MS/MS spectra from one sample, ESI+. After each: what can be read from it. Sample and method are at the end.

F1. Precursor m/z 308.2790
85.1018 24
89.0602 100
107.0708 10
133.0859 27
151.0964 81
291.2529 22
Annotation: Tentatively 2-[2-(2-decoxyethoxy)ethoxy]ethanol, CCCCCCCCCCOCCOCCOCCO or a related isomer (C16H34O4, [M+NH4]+). Class: Organooxygen compounds. (p = 0.56). Retention 10.4 min.
Chance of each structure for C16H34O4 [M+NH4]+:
- 2-[2-(2-decoxyethoxy)ethoxy]ethanol, CCCCCCCCCCOCCOCCOCCO: 56%
- 2-[2-[2-(8-methylnonoxy)ethoxy]ethoxy]ethanol, CC(C)CCCCCCCOCCOCCOCCO: 11%
- other: 33%
Peaks:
- m/z 85.1018 C6H13+
- m/z 107.0708 C4H11O3+
- m/z 151.0964 C6H15O4+
- m/z 291.2529 C16H35O4+ (loss of NH3)

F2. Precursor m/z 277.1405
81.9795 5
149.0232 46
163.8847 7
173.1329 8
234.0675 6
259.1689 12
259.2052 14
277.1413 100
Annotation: Composition C14H22NaO4+; not identified further. Another ion of the same compound would help confirm this. Retention 10.4 min.

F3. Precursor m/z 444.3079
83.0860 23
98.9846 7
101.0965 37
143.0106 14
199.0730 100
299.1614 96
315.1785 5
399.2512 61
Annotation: Likely formula C20H43O7P ([M+NH4]+, ion C20H47NO7P+). (p = 0.84). Retention 10.4 min.
Chance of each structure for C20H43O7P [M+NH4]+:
- CCCCCCOCCOP(=O)(OCCOCCCC)OCCOCCCC (in silico): 10%
- other: 90%
Peaks:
- m/z 83.0860 C6H11+
- m/z 98.9846 H4O4P+
- m/z 101.0965 C6H13O+
- m/z 143.0106 C2H8O5P+
- m/z 199.0730 C6H16O5P+
- m/z 299.1614 C12H28O6P+
- m/z 399.2512 C18H40O7P+ (loss of C2H7N)

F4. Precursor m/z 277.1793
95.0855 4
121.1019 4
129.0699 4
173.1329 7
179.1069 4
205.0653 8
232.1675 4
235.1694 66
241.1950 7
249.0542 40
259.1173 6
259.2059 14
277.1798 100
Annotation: Composition C17H25O3+; not identified further. This scan alone may not settle the call. Retention 10.4 min.

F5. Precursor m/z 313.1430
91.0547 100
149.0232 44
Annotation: Likely Benzyl butyl phthalate, CCCCOC(=O)c1ccccc1C(=O)OCc1ccccc1 or a close isomer (C19H20O4, [M+H]+). Class: Benzene and substituted derivatives. (p = 0.85). Retention 10.5 min.
Chance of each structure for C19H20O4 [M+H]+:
- Benzyl butyl phthalate, CCCCOC(=O)c1ccccc1C(=O)OCc1ccccc1: 85%
- 4-O-benzyl 1-O-butyl benzene-1,4-dicarboxylate, CCCCOC(=O)c1ccc(C(=O)OCc2ccccc2)cc1: 3%
- other: 12%
Peaks:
- m/z 91.0547 C7H7+
- m/z 149.0232 C8H5O3+

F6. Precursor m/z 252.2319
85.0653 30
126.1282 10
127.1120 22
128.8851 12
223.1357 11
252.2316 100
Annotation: Likely formula C16H29NO ([M+H]+, ion C16H30NO+). (p = 0.79). Retention 10.5 min.
Chance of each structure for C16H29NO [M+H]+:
- CC(C)OCC1(CN2CC3CCCC(C3)C2)CC1: 28%
- CC1CC2CCC(C1)N2CC1(COC(C)C)CC1: 6%
- other: 66%
Peaks:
- m/z 85.0653 C5H9O+
- m/z 126.1282 C8H16N+
- m/z 127.1120 C8H15O+
- m/z 252.2316 C16H30NO+ precursor

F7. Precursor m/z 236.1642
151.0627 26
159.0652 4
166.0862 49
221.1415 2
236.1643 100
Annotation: [M+H]+ of C14H21NO2; best candidate, uncertain: Padimate A, CCCCCOC(=O)c1ccc(N(C)C)cc1. Class: Benzene and substituted derivatives. (p = 0.63). Retention 10.6 min.
Chance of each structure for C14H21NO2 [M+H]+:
- Padimate A, CCCCCOC(=O)c1ccc(N(C)C)cc1: 78%
- 3-methylbutyl 3-(dimethylamino)benzoate, CC(C)CCOC(=O)c1cccc(N(C)C)c1: 4%
- other: 18%
Peaks:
- m/z 151.0627 C8H9NO2+•
- m/z 166.0862 C9H12NO2+ (loss of C5H10)
- m/z 236.1643 C14H22NO2+ precursor

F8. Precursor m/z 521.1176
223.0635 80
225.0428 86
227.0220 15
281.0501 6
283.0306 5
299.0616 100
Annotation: Likely siloxane background ion. (p = 0.95). Retention 10.6 min.

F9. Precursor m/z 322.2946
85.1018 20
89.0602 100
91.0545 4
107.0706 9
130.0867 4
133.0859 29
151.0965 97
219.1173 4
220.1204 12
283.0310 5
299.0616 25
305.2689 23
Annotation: Tentatively 2-[2-(2-undecoxyethoxy)ethoxy]ethanol, CCCCCCCCCCCOCCOCCOCCO or a related isomer (C17H36O4, [M+NH4]+). Class: Organooxygen compounds. (p = 0.63). Retention 10.7 min.
Chance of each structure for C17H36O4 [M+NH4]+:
- 2-[2-(2-undecoxyethoxy)ethoxy]ethanol, CCCCCCCCCCCOCCOCCOCCO: 63%
- 2-[2-[2-(9-methyldecoxy)ethoxy]ethoxy]ethanol, CC(C)CCCCCCCCOCCOCCOCCO: 5%
- other: 32%
Peaks:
- m/z 85.1018 C6H13+
- m/z 91.0545 C7H7+
- m/z 107.0706 C4H11O3+
- m/z 151.0965 C6H15O4+
- m/z 305.2689 C17H37O4+ (loss of NH3)

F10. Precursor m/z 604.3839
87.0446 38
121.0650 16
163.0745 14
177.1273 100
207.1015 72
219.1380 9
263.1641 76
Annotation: [M+NH4]+ of C34H50O8, probably Cc1cc(CCC(=O)OCCOCCOCCOC(=O)CCc2cc(C)c(O)c(C(C)(C)C)c2)cc(C(C)(C)C)c1O. Class: Benzene and substituted derivatives. (p = 0.84). Retention 10.7 min.
Chance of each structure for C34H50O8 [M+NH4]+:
- Cc1cc(CCC(=O)OCCOCCOCCOC(=O)CCc2cc(C)c(O)c(C(C)(C)C)c2)cc(C(C)(C)C)c1O: 84%
- other: 16%
Peaks:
- m/z 87.0446 C4H7O2+
- m/z 121.0650 C8H9O+
- m/z 177.1273 C12H17O+ (piece *Cc1cc(C)c(O)c(C(C)(C)C)c1)
- m/z 207.1015 C12H15O3+
- m/z 219.1380 C14H19O2+ (piece *C(=O)CCc1cc(C)c(O)c(C(C)(C)C)c1)
- m/z 263.1641 C16H23O3+ (piece *CCOC(=O)CCc1cc(C)c(O)c(C(C)(C)C)c1)

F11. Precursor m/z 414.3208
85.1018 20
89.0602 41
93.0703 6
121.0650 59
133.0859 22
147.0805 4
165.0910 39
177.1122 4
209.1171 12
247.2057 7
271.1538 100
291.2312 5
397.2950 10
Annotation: Likely formula C23H40O5 ([M+NH4]+, ion C23H44NO5+). (p = 1.00). Retention 10.7 min.
Chance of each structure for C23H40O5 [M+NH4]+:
- CCCCCCC(C)(C)c1ccc(OCCOCCOCCOCCO)cc1: 30%
- other: 70%
Peaks:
- m/z 85.1018 C6H13+
- m/z 93.0703 C7H9+
- m/z 121.0650 C8H9O+
- m/z 147.0805 C10H11O+
- m/z 165.0910 C10H13O2+
- m/z 209.1171 C12H17O3+
- m/z 271.1538 C14H23O5+
- m/z 397.2950 C23H41O5+ (loss of NH3)

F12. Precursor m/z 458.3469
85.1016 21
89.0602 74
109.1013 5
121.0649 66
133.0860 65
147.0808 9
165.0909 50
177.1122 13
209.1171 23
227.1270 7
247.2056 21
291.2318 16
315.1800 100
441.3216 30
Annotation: Tentatively CCCCCCCCCc1ccc(OCCOCCOCCOCCOCCO)cc1 or a related isomer (C25H44O6, [M+NH4]+). Class: Benzene and substituted derivatives. (p = 0.51). Retention 10.7 min.
Chance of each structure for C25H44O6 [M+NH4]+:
- CCCCCCC(C)(C)c1ccc(OCCOCCOCCOCCOCCO)cc1: 28%
- CCCCCCCCCc1ccc(OCCOCCOCCOCCOCCO)cc1: 14%
- other: 58%
Peaks:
- m/z 85.1016 C6H13+
- m/z 109.1013 C8H13+
- m/z 121.0649 C8H9O+
- m/z 147.0808 C10H11O+
- m/z 165.0909 C10H13O2+
- m/z 209.1171 C12H17O3+
- m/z 247.2056 C17H27O+
- m/z 315.1800 C16H27O6+
- m/z 441.3216 C25H45O6+ (loss of NH3)

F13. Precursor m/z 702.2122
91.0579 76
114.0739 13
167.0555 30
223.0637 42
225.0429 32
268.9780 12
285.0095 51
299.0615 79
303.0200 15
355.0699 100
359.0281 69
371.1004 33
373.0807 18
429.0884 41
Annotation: Likely siloxane background ion. (p = 0.95). Retention 10.8 min.

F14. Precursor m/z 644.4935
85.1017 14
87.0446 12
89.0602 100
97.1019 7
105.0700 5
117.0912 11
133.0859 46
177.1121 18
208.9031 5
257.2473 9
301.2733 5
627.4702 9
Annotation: Tentatively CCCCCCCCCCCCOCCOCCOCCOCCOCCOCCOCCOCCOCCOCCO or a related isomer (C32H66O11, [M+NH4]+). Class: Organooxygen compounds. (p = 0.66). Retention 10.8 min.
Chance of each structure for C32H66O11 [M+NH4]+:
- CCCCCCCCCCCCOCCOCCOCCOCCOCCOCCOCCOCCOCCOCCO: 66%
- CC(C)CC(C)CC(CC(C)C)OCCOCCOCCOCCOCCOCCOCCOCCOCCOCCO: 3%
- other: 31%
Peaks:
- m/z 85.1017 C6H13+
- m/z 87.0446 C4H7O2+
- m/z 89.0602 C4H9O2+
- m/z 97.1019 C7H13+
- m/z 105.0700 C8H9+
- m/z 117.0912 C6H13O2+
- m/z 133.0859 C6H13O3+
- m/z 177.1121 C8H17O4+
- m/z 257.2473 C16H33O2+
- m/z 301.2733 C18H37O3+
- m/z 627.4702 C32H67O11+ (loss of NH3)

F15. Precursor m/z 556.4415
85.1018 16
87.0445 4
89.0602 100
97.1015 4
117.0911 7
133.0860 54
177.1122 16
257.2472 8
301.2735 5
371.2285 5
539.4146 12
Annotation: Tentatively Octaethylene glycol monododecyl ether, CCCCCCCCCCCCOCCOCCOCCOCCOCCOCCOCCOCCO or a related isomer (C28H58O9, [M+NH4]+). Class: Organooxygen compounds. (p = 0.58). Retention 10.8 min.
Chance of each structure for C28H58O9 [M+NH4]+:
- Octaethylene glycol monododecyl ether, CCCCCCCCCCCCOCCOCCOCCOCCOCCOCCOCCOCCO: 58%
- other: 42%
Peaks:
- m/z 85.1018 C6H13+
- m/z 87.0445 C4H7O2+
- m/z 89.0602 C4H9O2+
- m/z 97.1015 C7H13+
- m/z 117.0911 C6H13O2+
- m/z 133.0860 C6H13O3+
- m/z 177.1122 C8H17O4+
- m/z 257.2472 C16H33O2+
- m/z 301.2735 C18H37O3+
- m/z 371.2285 C16H35O9+
- m/z 539.4146 C28H59O9+ (loss of NH3)

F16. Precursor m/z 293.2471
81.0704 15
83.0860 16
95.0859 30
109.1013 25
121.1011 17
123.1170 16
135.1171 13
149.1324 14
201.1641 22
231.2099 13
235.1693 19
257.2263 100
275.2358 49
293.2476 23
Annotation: Likely formula C19H32O2 ([M+H]+, ion C19H33O2+). (p = 0.86). Retention 10.9 min.
Peaks:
- m/z 81.0704 C6H9+
- m/z 83.0860 C6H11+
- m/z 95.0859 C7H11+
- m/z 109.1013 C8H13+
- m/z 121.1011 C9H13+
- m/z 123.1170 C9H15+
- m/z 135.1171 C10H15+
- m/z 149.1324 C11H17+
- m/z 235.1693 C15H23O2+ (loss of C4H10)
- m/z 257.2263 C19H29+ (loss of 2 H2O)
- m/z 293.2476 C19H33O2+ precursor

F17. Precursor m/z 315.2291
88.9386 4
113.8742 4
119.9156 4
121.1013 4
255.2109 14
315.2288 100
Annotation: Ion formula probably C19H32NaO2+. (p = 0.64). Retention 10.9 min.
Chance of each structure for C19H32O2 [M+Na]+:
- Androstane-3,17-diol, CC12CCC3C(CCC4CC(O)CCC43C)C1CCC2O: 37%
- other: 63%
Peaks:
- m/z 121.1013 C9H13+
- m/z 255.2109 C19H27+ (loss of H5NaO2)
- m/z 315.2288 C19H32NaO2+ precursor

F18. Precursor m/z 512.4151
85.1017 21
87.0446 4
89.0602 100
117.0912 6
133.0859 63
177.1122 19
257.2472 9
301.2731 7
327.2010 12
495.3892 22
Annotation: Likely Dodecylheptaglycol, CCCCCCCCCCCCOCCOCCOCCOCCOCCOCCOCCO or a close isomer (C26H54O8, [M+NH4]+). Class: Organooxygen compounds. (p = 0.70). Retention 10.9 min.
Chance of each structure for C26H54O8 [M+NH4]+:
- Dodecylheptaglycol, CCCCCCCCCCCCOCCOCCOCCOCCOCCOCCOCCO: 70%
- other: 30%
Peaks:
- m/z 85.1017 C6H13+
- m/z 87.0446 C4H7O2+
- m/z 89.0602 C4H9O2+
- m/z 117.0912 C6H13O2+
- m/z 133.0859 C6H13O3+
- m/z 177.1122 C8H17O4+
- m/z 257.2472 C16H33O2+
- m/z 327.2010 C14H31O8+
- m/z 495.3892 C26H55O8+ (loss of NH3)

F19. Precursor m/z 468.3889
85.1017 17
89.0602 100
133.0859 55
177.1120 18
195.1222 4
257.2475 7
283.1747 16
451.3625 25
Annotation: Likely formula C24H50O7 ([M+NH4]+, ion C24H54NO7+). Class: Organooxygen compounds. (p = 0.82). Retention 10.9 min.
Chance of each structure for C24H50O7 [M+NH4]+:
- Hexaethylene glycol monododecyl ether, CCCCCCCCCCCCOCCOCCOCCOCCOCCOCCO: 38%
- CCCCCCCCCCC(C)OCCOCCOCCOCCOCCOCCO (in silico): 5%
- other: 57%
Peaks:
- m/z 85.1017 C6H13+
- m/z 195.1222 C8H19O5+
- m/z 257.2475 C16H33O2+
- m/z 283.1747 C12H27O7+
- m/z 451.3625 C24H51O7+ (loss of NH3)

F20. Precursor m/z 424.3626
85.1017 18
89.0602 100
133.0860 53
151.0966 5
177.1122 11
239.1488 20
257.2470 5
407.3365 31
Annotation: Likely Laureth-5, CCCCCCCCCCCCOCCOCCOCCOCCOCCO or a close isomer (C22H46O6, [M+NH4]+). Class: Organooxygen compounds. (p = 0.82). Retention 10.9 min.
Chance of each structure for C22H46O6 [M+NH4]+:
- Laureth-5, CCCCCCCCCCCCOCCOCCOCCOCCOCCO: 82%
- other: 18%
Peaks:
- m/z 85.1017 C6H13+
- m/z 151.0966 C6H15O4+
- m/z 239.1488 C10H23O6+
- m/z 407.3365 C22H47O6+ (loss of NH3)

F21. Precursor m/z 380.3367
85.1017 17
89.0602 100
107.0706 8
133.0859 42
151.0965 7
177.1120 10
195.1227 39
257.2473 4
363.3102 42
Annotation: Likely 3,6,9,12-Tetraoxatetracosan-1-ol, CCCCCCCCCCCCOCCOCCOCCOCCO or a close isomer (C20H42O5, [M+NH4]+). Class: Organooxygen compounds. (p = 0.83). Retention 10.9 min.
Chance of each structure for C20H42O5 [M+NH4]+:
- 3,6,9,12-Tetraoxatetracosan-1-ol, CCCCCCCCCCCCOCCOCCOCCOCCO: 83%
- 2-[2-[2-[2-(3-methylundecoxy)ethoxy]ethoxy]ethoxy]ethanol, CCCCCCCCC(C)CCOCCOCCOCCOCCO: 6%
- other: 11%
Peaks:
- m/z 85.1017 C6H13+
- m/z 107.0706 C4H11O3+
- m/z 151.0965 C6H15O4+
- m/z 195.1227 C8H19O5+
- m/z 363.3102 C20H43O5+ (loss of NH3)

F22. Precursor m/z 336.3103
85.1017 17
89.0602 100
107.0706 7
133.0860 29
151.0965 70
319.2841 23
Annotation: Likely Triethylene Glycol Monododecyl Ether, CCCCCCCCCCCCOCCOCCOCCO or a close isomer (C18H38O4, [M+NH4]+). Class: Organooxygen compounds. (p = 0.72). Retention 10.9 min.
Chance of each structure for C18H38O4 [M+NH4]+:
- Triethylene Glycol Monododecyl Ether, CCCCCCCCCCCCOCCOCCOCCO: 72%
- 2-[2-[2-(10-methylundecoxy)ethoxy]ethoxy]ethanol, CC(C)CCCCCCCCCOCCOCCOCCO: 6%
- 2-[2-[2-(3-methylundecoxy)ethoxy]ethoxy]ethanol, CCCCCCCCC(C)CCOCCOCCOCCO: 5%
- 2-[2-[2-(9-methylundecoxy)ethoxy]ethoxy]ethanol, CCC(C)CCCCCCCCOCCOCCOCCO: 4%
- 2-[2-[2-(5-methylundecoxy)ethoxy]ethoxy]ethanol, CCCCCCC(C)CCCCOCCOCCOCCO: 3%
- other: 10%
Peaks:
- m/z 85.1017 C6H13+
- m/z 107.0706 C4H11O3+
- m/z 151.0965 C6H15O4+
- m/z 319.2841 C18H39O4+ (loss of NH3)

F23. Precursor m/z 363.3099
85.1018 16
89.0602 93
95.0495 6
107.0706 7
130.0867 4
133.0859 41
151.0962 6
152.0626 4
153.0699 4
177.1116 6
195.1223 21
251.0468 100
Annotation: Composition C20H43O5+; not identified further. (p = 0.99). Retention 10.9 min.
Peaks:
- m/z 85.1018 C6H13+
- m/z 95.0495 C6H7O+
- m/z 107.0706 C4H11O3+
- m/z 151.0962 C6H15O4+
- m/z 195.1223 C8H19O5+

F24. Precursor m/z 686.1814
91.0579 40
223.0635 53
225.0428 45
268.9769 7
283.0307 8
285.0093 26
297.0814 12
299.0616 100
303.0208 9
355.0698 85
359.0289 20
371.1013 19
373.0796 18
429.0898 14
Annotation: Likely siloxane background ion. (p = 0.95). Retention 11.0 min.

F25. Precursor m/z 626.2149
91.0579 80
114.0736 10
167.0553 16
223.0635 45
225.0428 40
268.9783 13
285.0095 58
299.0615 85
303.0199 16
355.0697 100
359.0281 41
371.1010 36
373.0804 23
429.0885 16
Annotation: Likely siloxane background ion. (p = 0.95). Retention 11.0 min.

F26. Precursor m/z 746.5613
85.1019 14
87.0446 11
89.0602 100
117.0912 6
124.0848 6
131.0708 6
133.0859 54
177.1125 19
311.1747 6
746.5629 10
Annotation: Likely formula C37H76O13 ([M+NH4]+, ion C37H80NO13+). (p = 0.76). Retention 11.0 min.
Chance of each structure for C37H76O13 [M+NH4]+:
- CCCCCCCCCCCCCOCCOCCOCCOCCOCCOCCOCCOCCOCCOCCOCCOCCO: 37%
- CC(C)CCCCCCCCCCOCCOCCOCCOCCOCCOCCOCCOCCOCCOCCOCCOCCO: 4%
- other: 59%
Peaks:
- m/z 85.1019 C6H13+
- m/z 87.0446 C4H7O2+
- m/z 89.0602 C4H9O2+
- m/z 117.0912 C6H13O2+
- m/z 131.0708 C6H11O3+
- m/z 133.0859 C6H13O3+
- m/z 177.1125 C8H17O4+
- m/z 746.5629 C37H80NO13+ precursor

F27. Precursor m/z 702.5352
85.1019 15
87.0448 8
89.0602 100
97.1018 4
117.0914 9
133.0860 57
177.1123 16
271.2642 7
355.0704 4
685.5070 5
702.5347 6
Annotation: Likely formula C35H72O12 ([M+NH4]+, ion C35H76NO12+). (p = 0.79). Retention 11.0 min.
Chance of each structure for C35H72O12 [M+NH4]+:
- CCCCCCCCCCCCCOCCOCCOCCOCCOCCOCCOCCOCCOCCOCCOCCO: 47%
- CC(C)CCCCCCCCCCOCCOCCOCCOCCOCCOCCOCCOCCOCCOCCOCCO: 4%
- other: 49%
Peaks:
- m/z 85.1019 C6H13+
- m/z 87.0448 C4H7O2+
- m/z 89.0602 C4H9O2+
- m/z 97.1018 C7H13+
- m/z 117.0914 C6H13O2+
- m/z 133.0860 C6H13O3+
- m/z 177.1123 C8H17O4+
- m/z 271.2642 C17H35O2+
- m/z 702.5347 C35H76NO12+ precursor

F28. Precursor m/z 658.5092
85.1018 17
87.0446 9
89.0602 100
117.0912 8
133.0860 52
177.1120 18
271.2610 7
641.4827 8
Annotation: Tentatively C13-Alcohol-10-ethoxylate, CCCCCCCCCCCCCOCCOCCOCCOCCOCCOCCOCCOCCOCCOCCO or a related isomer (C33H68O11, [M+NH4]+). Class: Organooxygen compounds. (p = 0.52). Retention 11.0 min.
Chance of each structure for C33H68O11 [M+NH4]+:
- C13-Alcohol-10-ethoxylate, CCCCCCCCCCCCCOCCOCCOCCOCCOCCOCCOCCOCCOCCOCCO: 41%
- CC(C)CCCCCCCCCCOCCOCCOCCOCCOCCOCCOCCOCCOCCOCCO: 5%
- other: 54%
Peaks:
- m/z 85.1018 C6H13+
- m/z 87.0446 C4H7O2+
- m/z 89.0602 C4H9O2+
- m/z 117.0912 C6H13O2+
- m/z 133.0860 C6H13O3+
- m/z 177.1120 C8H17O4+
- m/z 641.4827 C33H69O11+ (loss of NH3)

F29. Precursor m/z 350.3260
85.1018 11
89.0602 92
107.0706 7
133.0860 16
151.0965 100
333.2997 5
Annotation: Tentatively 2-[2-(2-tridecoxyethoxy)ethoxy]ethanol, CCCCCCCCCCCCCOCCOCCOCCO or a related isomer (C19H40O4, [M+NH4]+). Class: Organooxygen compounds. (p = 0.55). Retention 11.1 min.
Chance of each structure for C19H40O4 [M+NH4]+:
- 2-[2-(2-tridecoxyethoxy)ethoxy]ethanol, CCCCCCCCCCCCCOCCOCCOCCO: 55%
- 2-[2-[2-(11-methyldodecoxy)ethoxy]ethoxy]ethanol, CC(C)CCCCCCCCCCOCCOCCOCCO: 7%
- other: 38%
Peaks:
- m/z 85.1018 C6H13+
- m/z 107.0706 C4H11O3+
- m/z 151.0965 C6H15O4+
- m/z 333.2997 C19H41O4+ (loss of NH3)

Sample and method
Source given for the study: environmental samples
MS platform: Q Exactive
Run details: method: acidic mobile phase; material: seawater dissolved organic matter; setting: surface seawater, pier
Project: 2D-DOM I
Repository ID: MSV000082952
